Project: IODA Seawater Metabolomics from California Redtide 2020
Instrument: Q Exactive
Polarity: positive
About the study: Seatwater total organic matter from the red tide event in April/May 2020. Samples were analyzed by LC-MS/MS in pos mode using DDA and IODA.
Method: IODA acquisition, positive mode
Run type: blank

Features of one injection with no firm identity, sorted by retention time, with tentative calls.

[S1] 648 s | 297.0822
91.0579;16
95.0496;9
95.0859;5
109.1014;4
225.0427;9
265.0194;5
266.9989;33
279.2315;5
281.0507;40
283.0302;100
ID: Reads as iron adduct ion (FeC10H25O4S+). Confidence 0.68.

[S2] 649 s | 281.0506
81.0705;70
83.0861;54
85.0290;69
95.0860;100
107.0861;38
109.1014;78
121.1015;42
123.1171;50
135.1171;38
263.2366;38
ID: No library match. Formula: undetermined. Low-mass fragments fit 85.0290 C4H5O2+.

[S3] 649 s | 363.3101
81.0705;9 [C6H9+]
85.1019;17 [C6H13+]
89.0602;100
91.0547;8 [C7H7+]
95.0860;11 [C7H11+]
109.1015;11 [C8H13+]
133.0861;35
133.1014;8
195.1227;20 [C8H19O5+ loss of C12H24]
251.0467;14
ID: [M+H]+ of C20H42O5; a weak lead is 3,6,9,12-Tetraoxatetracosan-1-ol, CCCCCCCCCCCCOCCOCCOCCOCCO or something close to it. Likely class: Organooxygen compounds. Confidence 0.56.
Possible structures for C20H42O5 [M+H]+ (probability): 3,6,9,12-Tetraoxatetracosan-1-ol, CCCCCCCCCCCCOCCOCCOCCOCCO (0.29); 2-[2-[2-[2-(3-methylundecoxy)ethoxy]ethoxy]ethoxy]ethanol, CCCCCCCCC(C)CCOCCOCCOCCOCCO (0.03); other (0.68)

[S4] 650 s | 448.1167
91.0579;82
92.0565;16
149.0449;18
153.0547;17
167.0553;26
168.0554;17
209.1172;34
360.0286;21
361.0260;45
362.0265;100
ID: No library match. Ranked ion formulas (unconfirmed): C20H22N3O7S+ (73% of fragment height).

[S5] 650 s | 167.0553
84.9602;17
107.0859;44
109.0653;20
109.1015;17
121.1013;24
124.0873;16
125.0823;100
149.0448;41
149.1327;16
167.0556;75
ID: Ion formula probably C5H11O6+. This spectrum alone may not be enough to confirm it. Some main peaks are unassigned, so the spectrum may be mixed.

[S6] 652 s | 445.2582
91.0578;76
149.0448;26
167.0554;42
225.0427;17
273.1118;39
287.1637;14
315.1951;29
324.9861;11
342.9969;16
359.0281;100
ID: Likely siloxane background ion. Confidence 0.95.

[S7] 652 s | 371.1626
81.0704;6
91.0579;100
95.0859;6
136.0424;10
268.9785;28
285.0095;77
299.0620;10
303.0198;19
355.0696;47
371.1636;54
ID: Likely siloxane background ion. Confidence 0.95.

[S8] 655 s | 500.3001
81.0704;6 [C6H9+]
87.0446;7 [C4H7O2+]
91.0548;100 [C7H7+]
95.0858;10 [C7H11+]
97.0654;8 [C6H9O+]
109.1016;11 [C8H13+]
111.1171;36 [C8H15+]
123.1169;6 [C9H15+]
127.1118;6 [C8H15O+]
199.1690;15 [C12H23O2+]
ID: Ion C29H42NO6+, likely [M+NH4]+ of C29H38O6; structure open. Confidence 0.89.

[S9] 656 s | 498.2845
91.0548;100 [C7H7+]
95.0861;9 [C7H11+]
97.0654;8 [C6H9O+]
109.1015;9 [C8H13+]
111.1173;42 [C8H15+]
123.0807;8
123.1173;5 [C9H15+]
127.1118;6 [C8H15O+]
199.1696;14 [C12H23O2+]
412.2568;6
ID: Ion C29H40NO6+, likely [M+NH4]+ of C29H36O6; structure open. Confidence 0.81.

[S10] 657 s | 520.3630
271.1329;77 [C17H19O3+]
273.1124;46 [C16H17O4+]
285.1847;100 [C19H25O2+]
299.1279;46
315.1952;83 [C20H27O3+]
327.1953;95
345.2059;99 [C21H29O4+ loss of C9H21NO2]
371.2581;30 [C24H35O3+ loss of C6H15NO3]
391.2114;75 [C22H31O6+ loss of C8H19N]
401.2694;56 [C25H37O4+ loss of C5H13NO2]
ID: Ion C30H50NO6+, likely [M+NH4]+ of C30H46O6; structure open. Confidence 0.86.

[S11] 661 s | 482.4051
85.1018;14 [C6H13+]
89.0602;100
95.0860;6 [C7H11+]
109.1013;5 [C8H13+]
133.0860;56
177.1124;19
223.0633;6
271.2633;6
283.1749;22 [C12H27O7+ loss of C13H29N]
465.3785;18 [C25H53O7+ loss of NH3]
ID: Ion C25H56NO7+, likely [M+NH4]+ of C25H52O7; structure open. Confidence 0.81.
Possible structures for C25H52O7 [M+NH4]+ (probability): CCCCCCCCCCCCCOCCOCCOCCOCCOCCOCCO (0.13); CCCCCCCCCCCC(C)OCCOCCOCCOCCOCCOCCO (in silico) (0.07); other (0.80)

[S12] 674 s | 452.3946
83.0862;6 [C6H11+]
85.1017;18 [C6H13+]
89.0603;100
97.1017;6 [C7H13+]
133.0860;55
149.0234;5
151.0969;4 [C6H15O4+]
177.1123;7
239.1487;25 [C10H23O6+]
435.3680;22 [C24H51O6+ loss of NH3]
ID: [M+NH4]+ of C24H50O6; a weak lead is CCCCCCCCCCCCCCOCCOCCOCCOCCOCCO or something close to it. Likely class: Organooxygen compounds. Confidence 0.54.
Possible structures for C24H50O6 [M+NH4]+ (probability): CCCCCCCCCCCCCCOCCOCCOCCOCCOCCO (0.54); other (0.46)

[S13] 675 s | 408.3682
81.0191;8 [CH5O4+]
85.1018;18 [C6H13+]
89.0602;100
94.0268;5
133.0859;40
151.0961;8 [C6H15O4+]
177.1124;8
195.1225;43 [C8H19O5+]
250.1776;15
391.3416;36 [C22H47O5+ loss of NH3]
ID: [M+NH4]+ of C22H46O5; a weak lead is 2-[2-[2-(2-tetradecoxyethoxy)ethoxy]ethoxy]ethanol, CCCCCCCCCCCCCCOCCOCCOCCOCCO or something close to it. Likely class: Organooxygen compounds. Confidence 0.66.
Possible structures for C22H46O5 [M+NH4]+ (probability): 2-[2-[2-(2-tetradecoxyethoxy)ethoxy]ethoxy]ethanol, CCCCCCCCCCCCCCOCCOCCOCCOCCO (0.66); other (0.34)

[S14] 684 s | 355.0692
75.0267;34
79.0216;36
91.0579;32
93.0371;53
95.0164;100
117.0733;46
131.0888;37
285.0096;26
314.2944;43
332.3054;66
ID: Likely siloxane background ion. A better scan would help confirm this. Confidence 0.93.

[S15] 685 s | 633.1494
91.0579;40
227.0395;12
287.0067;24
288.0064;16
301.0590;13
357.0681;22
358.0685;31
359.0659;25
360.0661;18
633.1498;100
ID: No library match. Formula: undetermined.
